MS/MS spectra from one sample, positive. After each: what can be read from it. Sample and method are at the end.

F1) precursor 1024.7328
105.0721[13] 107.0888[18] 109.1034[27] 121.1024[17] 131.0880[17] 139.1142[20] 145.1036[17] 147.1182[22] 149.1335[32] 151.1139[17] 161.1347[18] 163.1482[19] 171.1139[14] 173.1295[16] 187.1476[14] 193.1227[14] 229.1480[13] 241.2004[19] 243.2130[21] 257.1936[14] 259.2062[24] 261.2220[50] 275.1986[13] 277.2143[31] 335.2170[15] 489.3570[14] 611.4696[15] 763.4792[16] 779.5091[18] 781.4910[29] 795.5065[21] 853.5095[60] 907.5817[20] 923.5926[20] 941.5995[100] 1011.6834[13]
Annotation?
Low-mass fragments fit 149.1335 C11H17+, 147.1182 C11H15+, 121.1024 C9H13+. No formula scored well. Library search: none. Eluted at 518 s.

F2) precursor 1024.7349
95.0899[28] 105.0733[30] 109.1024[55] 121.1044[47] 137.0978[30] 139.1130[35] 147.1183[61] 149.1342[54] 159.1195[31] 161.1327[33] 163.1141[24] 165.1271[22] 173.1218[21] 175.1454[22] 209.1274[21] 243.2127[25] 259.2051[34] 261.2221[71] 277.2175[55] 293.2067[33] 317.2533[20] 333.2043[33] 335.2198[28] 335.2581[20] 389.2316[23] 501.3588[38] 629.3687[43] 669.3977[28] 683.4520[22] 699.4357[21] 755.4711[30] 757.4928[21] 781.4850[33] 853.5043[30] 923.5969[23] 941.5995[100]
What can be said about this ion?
Low-mass fragments fit 161.1327 C12H17+, 149.1342 C11H17+, 147.1183 C11H15+, 139.1130 C9H15O+, 137.0978 C9H13O+, 109.1024 C8H13+. No formula scored well. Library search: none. Eluted at 519 s.

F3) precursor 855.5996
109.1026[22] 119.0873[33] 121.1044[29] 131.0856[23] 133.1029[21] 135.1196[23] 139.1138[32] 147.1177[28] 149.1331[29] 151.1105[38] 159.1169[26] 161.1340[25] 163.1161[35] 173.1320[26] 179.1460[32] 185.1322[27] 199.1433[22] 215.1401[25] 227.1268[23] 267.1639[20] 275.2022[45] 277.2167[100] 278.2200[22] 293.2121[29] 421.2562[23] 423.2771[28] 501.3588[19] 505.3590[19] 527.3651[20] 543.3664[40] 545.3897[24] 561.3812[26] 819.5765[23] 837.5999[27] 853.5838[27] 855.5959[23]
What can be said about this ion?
Low-mass fragments fit 161.1340 C12H17+, 159.1169 C12H15+, 149.1331 C11H17+, 147.1177 C11H15+, 133.1029 C10H13+, 131.0856 C10H11+, 109.1026 C8H13+. No formula scored well. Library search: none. Eluted at 518 s.

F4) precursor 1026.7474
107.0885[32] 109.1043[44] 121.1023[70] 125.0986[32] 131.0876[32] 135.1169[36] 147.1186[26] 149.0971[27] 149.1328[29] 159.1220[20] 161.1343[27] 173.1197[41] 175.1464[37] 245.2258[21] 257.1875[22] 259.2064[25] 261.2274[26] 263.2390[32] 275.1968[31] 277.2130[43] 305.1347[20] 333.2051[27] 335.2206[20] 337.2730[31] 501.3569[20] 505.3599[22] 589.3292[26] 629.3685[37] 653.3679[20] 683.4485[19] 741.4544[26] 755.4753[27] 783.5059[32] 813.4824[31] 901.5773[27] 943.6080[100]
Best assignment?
Best ion formula, uncertain: C61H105NO9P+. Eluted at 530 s.

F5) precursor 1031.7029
333.2034[14](C18H30NaO4+) 335.2181[12] 353.1604[10] 405.2244[10] 433.2542[11] 445.2561[12] 447.2346[9] 475.2618[9] 517.3497[12] 587.3506[9] 589.3693[11] 601.3738[11] 603.3589[12] 613.3697[10] 629.3666[23] 630.3723[10] 643.3821[12] 657.3928[9] 683.4502[10] 685.4509[9] 699.4460[19] 701.4634[10] 715.4484[9](C43H65NaO5P+) 739.4771[10] 755.4777[12](C46H69NaO5P+) 769.4838[11] 783.4977[22] 813.4841[11] 813.5878[10] 867.5868[11](C50H85NaO8P+) 871.5853[12] 925.5995[10] 943.6171[100](C56H89NaO8P+ (C5H12O lost)) 944.6197[55] 945.6225[23] 1031.7065[81](precursor)
Identity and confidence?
Tentatively mannosyl undecaprenyl phosphate, CC(C)=CCCC(C)=CCCC(C)=CCCC(C)=CCCC(C)=CCCC(C)=CCCC(C)=CCCC(C)=CCCC(C)=CCCC(C)=CCCC(C)=CCOP(=O)(O)OC1OC(CO)C(O)C(O)C1O or a related isomer (C61H101O9P, [M+Na]+). Another ion of the same compound would help confirm this. Eluted at 528 s.

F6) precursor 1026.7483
95.0908[45] 107.0865[40](C8H11+) 109.1013[68](C8H13+) 119.0878[59] 121.1025[53](C9H13+) 135.1166[41](C10H15+) 147.1170[41](C11H15+) 149.1347[52] 151.1145[40] 173.1167[43] 229.1434[40](C12H21O4+) 245.2261[56](C18H29+) 259.2039[59] 261.2210[80](C18H29O+) 275.2000[60] 277.2188[40](C18H29O2+) 333.2008[45] 335.2162[60] 337.2741[49](C21H37O3+) 405.2234[50] 433.2523[44] 557.3456[54] 571.3527[51] 587.3510[43](C34H52O6P+) 589.3317[74](C33H50O7P+) 629.3625[87](C36H54O7P+) 737.4510[44] 741.4662[60] 755.4637[62](C44H68O8P+) 763.4666[42] 769.4983[42] 781.4868[55] 782.4901[51](C46H71O8P+•) 901.5680[51] 903.5814[56] 943.6148[100]
Best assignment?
Best ion formula, uncertain: C61H105NO9P+. This scan alone may not settle the call. Eluted at 531 s.

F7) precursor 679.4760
109.1018[13](C8H13+) 173.1185[10](C9H17O3+) 198.0516[11] 207.0998[11](C10H16NaO3+) 211.0574[9](C8H12NaO5+) 221.1150[8](C11H18NaO3+) 229.1397[4] 263.1234[8] 277.1385[6] 277.2171[10] 281.1409[5](C15H21O5+) 313.2707[6] 333.2037[7](C18H30NaO4+) 335.2520[5] 363.1755[4] 383.2422[8] 389.2269[7] 407.2759[17] 449.3250[7](C25H46NaO5+) 505.3614[6] 507.3464[5] 517.3862[23](C30H54NaO5+) 518.3879[7] 519.3664[100](C29H52NaO6+) 520.3697[27] 521.3710[8] 533.3791[28] 534.3856[16] 545.3740[7](C29H53O9+) 573.3731[6] 591.3928[9](C32H56NaO8+ (C5H12O lost)) 629.4781[6] 645.4713[22] 646.4788[19] 677.4706[5] 679.4778[20]
What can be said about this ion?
Best ion formula, uncertain: C37H68NaO9+. Eluted at 510 s.

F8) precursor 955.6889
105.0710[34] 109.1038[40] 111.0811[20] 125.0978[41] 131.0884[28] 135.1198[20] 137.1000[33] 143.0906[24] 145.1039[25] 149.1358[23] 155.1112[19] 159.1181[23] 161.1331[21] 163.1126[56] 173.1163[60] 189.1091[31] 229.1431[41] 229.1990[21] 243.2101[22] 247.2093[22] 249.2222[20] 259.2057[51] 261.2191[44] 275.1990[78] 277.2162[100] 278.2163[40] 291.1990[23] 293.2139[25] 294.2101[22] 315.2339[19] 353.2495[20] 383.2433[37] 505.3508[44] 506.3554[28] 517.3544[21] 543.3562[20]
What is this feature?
Low-mass fragments fit 161.1331 C12H17+, 159.1181 C12H15+, 125.0978 C8H13O+, 105.0710 C8H9+. No formula scored well. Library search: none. Eluted at 521 s.

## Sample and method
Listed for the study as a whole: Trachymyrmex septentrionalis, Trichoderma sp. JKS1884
MS platform: maXis
Treatment: PBS control
Material: fungus garden
Extract: dichloromethane:methanol 2:1
Time: day 2
Dataset: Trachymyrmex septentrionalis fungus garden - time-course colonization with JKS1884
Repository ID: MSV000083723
